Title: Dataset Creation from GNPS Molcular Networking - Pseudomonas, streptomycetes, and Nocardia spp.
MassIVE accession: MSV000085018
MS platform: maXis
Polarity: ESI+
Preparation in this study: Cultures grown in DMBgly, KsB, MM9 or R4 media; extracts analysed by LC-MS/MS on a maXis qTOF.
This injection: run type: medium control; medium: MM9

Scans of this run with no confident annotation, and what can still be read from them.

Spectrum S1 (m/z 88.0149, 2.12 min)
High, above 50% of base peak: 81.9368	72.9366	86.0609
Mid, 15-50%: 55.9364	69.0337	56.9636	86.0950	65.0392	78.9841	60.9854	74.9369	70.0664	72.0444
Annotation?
No annotation.

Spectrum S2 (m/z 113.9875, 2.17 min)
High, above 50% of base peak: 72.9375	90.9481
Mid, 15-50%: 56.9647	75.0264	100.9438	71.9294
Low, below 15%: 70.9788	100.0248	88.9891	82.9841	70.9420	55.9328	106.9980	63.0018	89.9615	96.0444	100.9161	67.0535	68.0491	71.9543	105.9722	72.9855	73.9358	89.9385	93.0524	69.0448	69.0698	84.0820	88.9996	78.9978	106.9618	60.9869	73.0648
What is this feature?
Reads as inorganic or metal-containing ion.

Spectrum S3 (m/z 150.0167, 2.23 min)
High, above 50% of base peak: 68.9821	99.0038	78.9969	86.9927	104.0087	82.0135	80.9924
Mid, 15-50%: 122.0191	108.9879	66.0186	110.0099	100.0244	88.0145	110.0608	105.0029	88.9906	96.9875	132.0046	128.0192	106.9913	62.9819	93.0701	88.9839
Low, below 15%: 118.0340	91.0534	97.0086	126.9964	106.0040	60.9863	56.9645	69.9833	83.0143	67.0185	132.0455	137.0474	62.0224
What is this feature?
Losses from the precursor: H2O to 132.0046. Low-mass fragments fit 67.0185 C4H3O+.

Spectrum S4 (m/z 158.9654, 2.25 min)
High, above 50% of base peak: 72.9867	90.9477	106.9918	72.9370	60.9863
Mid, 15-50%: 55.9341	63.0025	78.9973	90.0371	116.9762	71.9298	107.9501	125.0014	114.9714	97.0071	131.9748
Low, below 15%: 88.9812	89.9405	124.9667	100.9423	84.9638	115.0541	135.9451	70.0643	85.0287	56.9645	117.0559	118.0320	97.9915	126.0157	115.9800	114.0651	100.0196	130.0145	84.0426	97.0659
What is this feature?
Reads as inorganic or metal-containing ion.

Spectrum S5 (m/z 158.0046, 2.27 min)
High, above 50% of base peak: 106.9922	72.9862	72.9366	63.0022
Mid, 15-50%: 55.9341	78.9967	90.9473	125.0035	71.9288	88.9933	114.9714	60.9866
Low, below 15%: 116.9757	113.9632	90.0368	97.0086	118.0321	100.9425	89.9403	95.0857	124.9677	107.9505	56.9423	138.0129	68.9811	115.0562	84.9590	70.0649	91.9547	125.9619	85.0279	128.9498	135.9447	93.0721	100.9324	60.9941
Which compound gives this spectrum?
Reads as inorganic or metal-containing ion.

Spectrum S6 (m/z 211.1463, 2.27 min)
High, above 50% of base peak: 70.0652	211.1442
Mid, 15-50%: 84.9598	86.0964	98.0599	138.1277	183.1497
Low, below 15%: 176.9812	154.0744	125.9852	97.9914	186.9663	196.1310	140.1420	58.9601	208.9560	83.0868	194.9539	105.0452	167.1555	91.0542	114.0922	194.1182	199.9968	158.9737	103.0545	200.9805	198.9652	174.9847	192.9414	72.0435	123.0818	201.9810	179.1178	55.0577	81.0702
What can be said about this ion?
[M+H]+ of C11H18N2O2; a weak lead is Cyclo(proline-leucine), CC(C)CC1NC(=O)C2CCCN2C1=O or something close to it.
Peak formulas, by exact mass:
m/z 211.1442 precursor
m/z 194.1182 C11H16NO2+ (loss of NH3)
m/z 183.1497 C10H19N2O+ (loss of CO)
m/z 179.1178 C10H15N2O+ (loss of CH4O)
m/z 167.1555 C10H19N2+ (loss of CO2)
m/z 154.0744 C7H10N2O2+•
m/z 138.1277 C9H16N+ (loss of C2H3NO2)
m/z 114.0922 C6H12NO+ (loss of C5H7NO)
m/z 105.0452 C6H5N2+ (loss of C5H14O2)
m/z 103.0545 C8H7+ (loss of C3H12N2O2)
m/z 98.0599 C5H8NO+ (loss of C6H11NO)
m/z 91.0542 C7H7+ (loss of C4H12N2O2)
m/z 86.0964 C5H12N+ (loss of C6H7NO2)
m/z 81.0702 C6H9+ (loss of C5H10N2O2)
m/z 72.0435 C3H6NO+ (loss of C8H13NO)
m/z 70.0652 C4H8N+ (loss of C7H11NO2)
Ranked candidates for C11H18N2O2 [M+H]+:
Cyclo(proline-leucine), CC(C)CC1NC(=O)C2CCCN2C1=O: 0.58
other: 0.42

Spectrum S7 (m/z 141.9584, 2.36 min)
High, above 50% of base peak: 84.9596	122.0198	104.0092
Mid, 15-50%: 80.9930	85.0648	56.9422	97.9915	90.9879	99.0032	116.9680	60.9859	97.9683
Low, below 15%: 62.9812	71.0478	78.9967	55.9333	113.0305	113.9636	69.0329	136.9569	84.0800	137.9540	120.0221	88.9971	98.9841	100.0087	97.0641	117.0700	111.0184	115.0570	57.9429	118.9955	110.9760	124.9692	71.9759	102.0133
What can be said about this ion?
Losses from the precursor: CO2 to 97.9683.

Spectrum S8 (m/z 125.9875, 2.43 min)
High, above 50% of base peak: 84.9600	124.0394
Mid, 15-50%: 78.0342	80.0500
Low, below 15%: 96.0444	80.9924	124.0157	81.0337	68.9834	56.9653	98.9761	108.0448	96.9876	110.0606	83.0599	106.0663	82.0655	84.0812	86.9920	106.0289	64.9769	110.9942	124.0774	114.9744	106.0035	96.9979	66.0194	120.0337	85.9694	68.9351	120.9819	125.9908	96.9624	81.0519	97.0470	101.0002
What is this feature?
No confident match or formula.

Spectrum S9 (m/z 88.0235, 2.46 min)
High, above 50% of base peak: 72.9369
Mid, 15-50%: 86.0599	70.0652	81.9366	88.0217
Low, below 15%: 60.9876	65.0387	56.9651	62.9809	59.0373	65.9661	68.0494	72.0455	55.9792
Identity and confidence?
Unknown.

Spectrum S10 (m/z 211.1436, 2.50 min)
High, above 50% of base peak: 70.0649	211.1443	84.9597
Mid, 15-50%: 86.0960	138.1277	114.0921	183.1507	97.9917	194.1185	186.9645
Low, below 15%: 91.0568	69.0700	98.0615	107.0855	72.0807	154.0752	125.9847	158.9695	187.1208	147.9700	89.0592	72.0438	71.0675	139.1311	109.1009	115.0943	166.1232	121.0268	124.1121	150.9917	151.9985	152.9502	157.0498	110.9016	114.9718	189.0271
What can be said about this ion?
Low-mass fragments fit 138.1277 C9H16N+, 114.0921 C6H12NO+, 109.1009 C8H13+, 107.0855 C8H11+, 89.0592 C4H9O2+, 86.0960 C5H12N+, 72.0807 C4H10N+, 70.0649 C4H8N+, 69.0700 C5H9+.

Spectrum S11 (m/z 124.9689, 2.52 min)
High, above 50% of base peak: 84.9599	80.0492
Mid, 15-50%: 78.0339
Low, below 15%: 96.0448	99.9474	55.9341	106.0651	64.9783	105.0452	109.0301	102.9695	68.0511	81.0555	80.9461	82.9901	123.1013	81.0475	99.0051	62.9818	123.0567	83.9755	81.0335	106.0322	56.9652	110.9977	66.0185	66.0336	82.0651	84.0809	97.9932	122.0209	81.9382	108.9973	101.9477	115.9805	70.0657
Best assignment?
No confident match or formula.

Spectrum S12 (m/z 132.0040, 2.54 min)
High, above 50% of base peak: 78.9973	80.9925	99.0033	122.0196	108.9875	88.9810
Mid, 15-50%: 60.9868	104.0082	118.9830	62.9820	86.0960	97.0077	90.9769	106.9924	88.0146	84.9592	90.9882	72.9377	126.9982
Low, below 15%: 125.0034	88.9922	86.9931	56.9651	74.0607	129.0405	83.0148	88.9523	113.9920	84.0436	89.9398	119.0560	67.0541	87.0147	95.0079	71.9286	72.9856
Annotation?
Reads as metal adduct ion.

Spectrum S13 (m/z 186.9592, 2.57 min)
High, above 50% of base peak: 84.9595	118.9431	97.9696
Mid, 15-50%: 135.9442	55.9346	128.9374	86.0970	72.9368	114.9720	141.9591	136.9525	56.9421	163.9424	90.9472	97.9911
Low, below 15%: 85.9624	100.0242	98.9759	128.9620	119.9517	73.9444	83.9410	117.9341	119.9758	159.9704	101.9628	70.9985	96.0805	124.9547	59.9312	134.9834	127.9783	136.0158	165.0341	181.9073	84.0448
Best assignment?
Reads as inorganic or metal-containing ion.

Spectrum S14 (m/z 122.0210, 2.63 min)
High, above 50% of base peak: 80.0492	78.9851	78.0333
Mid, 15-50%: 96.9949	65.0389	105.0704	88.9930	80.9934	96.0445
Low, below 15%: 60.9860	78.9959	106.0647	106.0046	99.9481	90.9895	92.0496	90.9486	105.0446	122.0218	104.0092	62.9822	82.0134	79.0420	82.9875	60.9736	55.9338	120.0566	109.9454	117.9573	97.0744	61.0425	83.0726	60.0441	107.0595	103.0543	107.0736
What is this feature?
Unknown.

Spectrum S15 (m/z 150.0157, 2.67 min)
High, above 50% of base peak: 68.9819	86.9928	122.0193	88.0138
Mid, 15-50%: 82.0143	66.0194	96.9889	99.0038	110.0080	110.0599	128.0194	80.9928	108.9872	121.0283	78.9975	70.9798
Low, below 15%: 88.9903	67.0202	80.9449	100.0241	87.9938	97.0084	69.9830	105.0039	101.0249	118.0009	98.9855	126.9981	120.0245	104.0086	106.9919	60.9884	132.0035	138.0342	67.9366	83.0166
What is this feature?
Losses from the precursor: CO to 122.0193.

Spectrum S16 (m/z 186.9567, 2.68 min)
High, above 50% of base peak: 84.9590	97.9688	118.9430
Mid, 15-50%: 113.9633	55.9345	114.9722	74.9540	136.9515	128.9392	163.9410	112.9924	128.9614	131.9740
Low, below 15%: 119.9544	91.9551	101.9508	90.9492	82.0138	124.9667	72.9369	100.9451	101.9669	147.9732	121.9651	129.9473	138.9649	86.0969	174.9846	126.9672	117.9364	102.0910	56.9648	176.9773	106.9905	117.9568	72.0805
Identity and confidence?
Reads as inorganic or metal-containing ion.
